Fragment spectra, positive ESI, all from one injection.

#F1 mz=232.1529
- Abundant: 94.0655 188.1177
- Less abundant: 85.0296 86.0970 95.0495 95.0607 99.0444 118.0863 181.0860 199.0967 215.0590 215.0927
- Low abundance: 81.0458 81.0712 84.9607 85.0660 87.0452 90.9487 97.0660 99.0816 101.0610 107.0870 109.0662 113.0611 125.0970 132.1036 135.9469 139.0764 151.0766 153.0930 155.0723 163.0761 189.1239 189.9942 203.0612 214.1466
Tentative composition C11H22NO4+. tR 0.7 min.

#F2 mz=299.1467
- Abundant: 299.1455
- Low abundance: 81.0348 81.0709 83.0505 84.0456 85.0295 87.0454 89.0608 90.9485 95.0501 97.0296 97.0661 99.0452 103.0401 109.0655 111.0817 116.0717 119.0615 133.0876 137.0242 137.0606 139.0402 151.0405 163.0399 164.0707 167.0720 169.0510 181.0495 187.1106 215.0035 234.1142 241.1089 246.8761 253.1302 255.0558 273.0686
Tentative composition C13H24NaO6+. This scan alone may not settle the call. tR 0.7 min.

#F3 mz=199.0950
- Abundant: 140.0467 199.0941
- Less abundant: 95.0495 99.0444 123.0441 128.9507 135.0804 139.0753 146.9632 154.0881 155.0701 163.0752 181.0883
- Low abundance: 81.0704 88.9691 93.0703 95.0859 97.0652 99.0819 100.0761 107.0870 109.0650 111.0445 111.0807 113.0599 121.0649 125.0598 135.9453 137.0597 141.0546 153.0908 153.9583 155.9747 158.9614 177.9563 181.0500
Neutral losses: 2 H2O to 163.0752, CH2O2 to 153.0908. Low-mass fragments fit 155.0701 C8H11O3+, 141.0546 C7H9O3+, 125.0598 C7H9O2+, 123.0441 C7H7O2+, 121.0649 C8H9O+, 113.0599 C6H9O2+, 111.0807 C7H11O+, 111.0445 C6H7O2+, 109.0650 C7H9O+, 99.0444 C5H7O2+, 97.0652 C6H9O+, 95.0859 C7H11+, 95.0495 C6H7O+, 93.0703 C7H9+. No formula scored well. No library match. tR 0.7 min.

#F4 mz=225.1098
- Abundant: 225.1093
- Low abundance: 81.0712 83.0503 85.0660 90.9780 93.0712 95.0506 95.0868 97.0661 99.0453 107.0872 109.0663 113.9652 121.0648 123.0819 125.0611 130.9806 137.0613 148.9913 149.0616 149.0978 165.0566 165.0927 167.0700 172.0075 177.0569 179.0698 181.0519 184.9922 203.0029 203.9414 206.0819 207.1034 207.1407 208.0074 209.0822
Tentative composition C10H18NaO4+. This scan alone may not settle the call. tR 0.7 min.

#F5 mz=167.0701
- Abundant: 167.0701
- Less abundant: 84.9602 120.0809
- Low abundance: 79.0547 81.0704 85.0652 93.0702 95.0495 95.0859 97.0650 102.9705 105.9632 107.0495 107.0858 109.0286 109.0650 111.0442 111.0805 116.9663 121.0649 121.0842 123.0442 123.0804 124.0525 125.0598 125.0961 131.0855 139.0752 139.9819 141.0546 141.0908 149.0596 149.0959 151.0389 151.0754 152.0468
Neutral losses: H2O to 149.0596, C2H2O to 125.0598, CH2O2 to 121.0649, C3H2O3 to 81.0704. Low-mass fragments fit 141.0546 C7H9O3+, 125.0598 C7H9O2+, 123.0442 C7H7O2+, 121.0649 C8H9O+, 111.0805 C7H11O+, 111.0442 C6H7O2+, 109.0650 C7H9O+, 109.0286 C6H5O2+, 107.0858 C8H11+, 107.0495 C7H7O+, 97.0650 C6H9O+, 95.0859 C7H11+, 95.0495 C6H7O+, 93.0702 C7H9+, 85.0652 C5H9O+, 81.0704 C6H9+, 79.0547 C6H7+. No formula scored well. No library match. tR 0.7 min.

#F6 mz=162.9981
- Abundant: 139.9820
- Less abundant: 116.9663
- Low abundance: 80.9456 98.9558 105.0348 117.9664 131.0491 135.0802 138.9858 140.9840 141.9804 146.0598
Likely inorganic or metal-containing ion. tR 0.8 min.

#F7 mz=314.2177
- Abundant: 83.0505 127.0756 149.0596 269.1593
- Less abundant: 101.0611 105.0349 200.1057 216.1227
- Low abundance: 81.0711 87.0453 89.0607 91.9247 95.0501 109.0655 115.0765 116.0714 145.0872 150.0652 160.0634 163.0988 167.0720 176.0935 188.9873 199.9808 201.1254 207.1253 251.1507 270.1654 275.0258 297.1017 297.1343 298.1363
Tentative composition C13H32NO7+. This scan alone may not settle the call. tR 0.8 min.
Peak assignments: m/z 89.0607 C4H9O2+; m/z 95.0501 C6H7O+; m/z 109.0655 C7H9O+; m/z 127.0756 C7H11O2+; m/z 149.0596 C9H9O2+; m/z 216.1227 C10H18NO4+ (C3H14O3 lost); m/z 269.1593 C11H25O7+ (C2H7N lost)

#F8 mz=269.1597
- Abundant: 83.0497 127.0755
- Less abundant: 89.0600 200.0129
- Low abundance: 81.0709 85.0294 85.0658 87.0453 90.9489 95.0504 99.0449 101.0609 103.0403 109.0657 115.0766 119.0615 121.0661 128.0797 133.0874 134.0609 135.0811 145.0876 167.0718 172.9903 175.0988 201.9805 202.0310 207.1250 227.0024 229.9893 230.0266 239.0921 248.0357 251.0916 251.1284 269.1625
Likely formula C11H24O7 ([M+H]+, ion C11H25O7+). This scan alone may not settle the call. tR 0.8 min.
Peak assignments: m/z 83.0497 C5H7O+; m/z 85.0294 C4H5O2+; m/z 89.0600 C4H9O2+; m/z 99.0449 C5H7O2+; m/z 109.0657 C7H9O+; m/z 127.0755 C7H11O2+; m/z 269.1625 precursor
Ranked candidates for C11H24O7 [M+H]+: OCCOCCOCCOCC(O)COCCO (in silico) (7%); 1,3-bis[2-(2-hydroxyethoxy)ethoxy]propan-2-ol, OCCOCCOCC(O)COCCOCCO (5%); not listed (88%)

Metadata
Listed for the study as a whole: Homo sapiens, environmental samples
Acquired on: Orbitrap (Q-Exactive)
Preparation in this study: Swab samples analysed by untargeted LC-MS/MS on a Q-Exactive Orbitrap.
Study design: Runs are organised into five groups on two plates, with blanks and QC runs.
Sample: material: swab
